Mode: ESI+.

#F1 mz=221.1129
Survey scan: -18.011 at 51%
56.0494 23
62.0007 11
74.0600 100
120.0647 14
Peaks explained: 120.0647 C4H10NO3+, 74.0600 C3H8NO+, 56.0494 C3H6N+. [M+H]+ of C8H16N2O5; a weak lead is threonyl-threonine, CC(O)C(N)C(=O)NC(C(=O)O)C(C)O or something close to it. tR 628 s. CE 50.
Candidates for C8H16N2O5 [M+H]+, with the chance of each: threonyl-threonine, CC(O)C(N)C(=O)NC(C(=O)O)C(C)O: 0.66; CC(O)C(N)C(=O)OC(C)C(N)C(=O)O: 0.03; something else: 0.31

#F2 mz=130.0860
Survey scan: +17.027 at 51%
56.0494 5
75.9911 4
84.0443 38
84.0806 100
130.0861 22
Mass differences fit CH2O2 to 84.0806, C2H6O to 84.0443. Main product ions: 84.0806 C5H10N+, 84.0443 C4H6NO+, 56.0494 C3H6N+. [M+H]+ of C6H11NO2; best candidate, uncertain: Pipecolic acid, O=C(O)C1CCCCN1. Likely class: Carboxylic acids and derivatives. tR 629 s. CE 50.
Candidates for C6H11NO2 [M+H]+, with the chance of each: Pipecolic acid, O=C(O)C1CCCCN1: 0.70; something else: 0.30

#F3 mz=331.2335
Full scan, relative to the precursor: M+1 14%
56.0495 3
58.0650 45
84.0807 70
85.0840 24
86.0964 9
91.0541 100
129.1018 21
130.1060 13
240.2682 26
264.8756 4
[M+H]+ of C15H30N4O4; a weak lead is Lys-Ala-Leu, CC(C)CC(NC(=O)C(C)NC(=O)C(N)CCCCN)C(=O)O or something close to it. A better scan would help confirm this. tR 629 s. CE 50.
Candidates for C15H30N4O4 [M+H]+, with the chance of each: Lys-Ala-Ile, CCC(C)C(NC(=O)C(C)NC(=O)C(N)CCCCN)C(=O)O: 0.30; Lys-Ala-Leu, CC(C)CC(NC(=O)C(C)NC(=O)C(N)CCCCN)C(=O)O: 0.10; Lys-Ile-Ala, CCC(C)C(NC(=O)C(N)CCCCN)C(=O)NC(C)C(=O)O: 0.04; something else: 0.56

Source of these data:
Species: Escherichia coli
Mass spectrometer: Thermo Orbitrap Exploris 240
Strain: clinical isolate
Time: 4 h
Dose: 4x MIC
Material: culture supernatant
Project: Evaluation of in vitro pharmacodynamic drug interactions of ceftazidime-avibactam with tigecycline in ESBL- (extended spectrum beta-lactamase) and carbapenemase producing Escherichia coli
